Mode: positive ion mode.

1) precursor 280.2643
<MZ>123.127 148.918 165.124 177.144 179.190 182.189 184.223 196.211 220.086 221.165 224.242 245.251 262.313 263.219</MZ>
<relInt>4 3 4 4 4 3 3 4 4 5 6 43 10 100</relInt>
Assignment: The ion is C18H34NO+. This scan alone may not settle the call. Some main peaks are unassigned, so the spectrum may be mixed. Elutes at 0.5 min.

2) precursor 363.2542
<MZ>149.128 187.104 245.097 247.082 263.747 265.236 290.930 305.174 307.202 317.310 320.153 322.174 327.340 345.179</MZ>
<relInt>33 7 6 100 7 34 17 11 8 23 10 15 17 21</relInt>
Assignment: Best ion formula, uncertain: C22H35O4+. This scan alone may not settle the call. Some main peaks are unassigned, so the spectrum may be mixed. Elutes at 0.7 min.

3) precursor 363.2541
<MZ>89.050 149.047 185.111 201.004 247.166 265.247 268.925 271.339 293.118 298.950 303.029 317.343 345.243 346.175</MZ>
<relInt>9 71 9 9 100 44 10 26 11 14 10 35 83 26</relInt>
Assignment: Best ion formula, uncertain: C22H35O4+. This scan alone may not settle the call. Some main peaks are unassigned, so the spectrum may be mixed. Elutes at 0.4 min.

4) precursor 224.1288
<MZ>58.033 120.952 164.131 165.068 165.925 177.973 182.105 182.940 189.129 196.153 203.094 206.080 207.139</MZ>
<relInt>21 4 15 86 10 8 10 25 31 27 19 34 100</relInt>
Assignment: Best ion formula, uncertain: C12H18NO3+. This scan alone may not settle the call. Some main peaks are unassigned, so the spectrum may be mixed. Elutes at 0.2 min.

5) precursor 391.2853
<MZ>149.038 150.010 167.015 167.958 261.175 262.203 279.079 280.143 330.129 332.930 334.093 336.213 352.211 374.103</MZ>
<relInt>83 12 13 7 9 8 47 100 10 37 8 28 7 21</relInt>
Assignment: Best ion formula, uncertain: C24H39O4+. This scan alone may not settle the call. Some main peaks are unassigned, so the spectrum may be mixed. Elutes at 0.5 min.

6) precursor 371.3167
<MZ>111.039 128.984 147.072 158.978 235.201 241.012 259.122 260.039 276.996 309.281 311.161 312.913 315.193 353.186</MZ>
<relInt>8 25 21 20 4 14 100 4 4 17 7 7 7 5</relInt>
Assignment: Best ion formula, uncertain: C22H43O4+. This scan alone may not settle the call. Some main peaks are unassigned, so the spectrum may be mixed. Elutes at 0.5 min.

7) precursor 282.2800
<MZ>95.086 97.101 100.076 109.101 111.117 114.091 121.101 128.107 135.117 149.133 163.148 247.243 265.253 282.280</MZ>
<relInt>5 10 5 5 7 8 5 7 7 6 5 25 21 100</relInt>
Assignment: A weak lead: FA 18:1 amide, C18H35NO, [M+H]+. Confidence 0.61. Elutes at 0.6 min.
Annotated peaks: 95.086 = C7H11+; 97.101 = C7H13+; 100.076 = C5H10NO+; 109.101 = C8H13+; 111.117 = C8H15+; 114.091 = C6H12NO+; 121.101 = C9H13+; 128.107 = C7H14NO+; 135.117 = C10H15+; 149.133 = C11H17+; 247.243 = C18H31+; 265.253 = C18H33O+; 282.280 = C18H36NO+ (precursor)

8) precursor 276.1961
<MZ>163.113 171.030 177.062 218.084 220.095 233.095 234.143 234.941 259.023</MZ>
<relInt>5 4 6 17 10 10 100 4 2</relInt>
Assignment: The ion is C17H26NO2+. This scan alone may not settle the call. Some main peaks are unassigned, so the spectrum may be mixed. Elutes at 0.8 min.

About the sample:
Organism: Homo sapiens
MS platform: LTQ Orbitrap Velos
Preparation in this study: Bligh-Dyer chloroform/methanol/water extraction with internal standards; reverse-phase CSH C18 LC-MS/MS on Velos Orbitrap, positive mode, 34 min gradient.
Material: cells
Strain: HEK293T-ACE2
Treatment: mock infection
Title: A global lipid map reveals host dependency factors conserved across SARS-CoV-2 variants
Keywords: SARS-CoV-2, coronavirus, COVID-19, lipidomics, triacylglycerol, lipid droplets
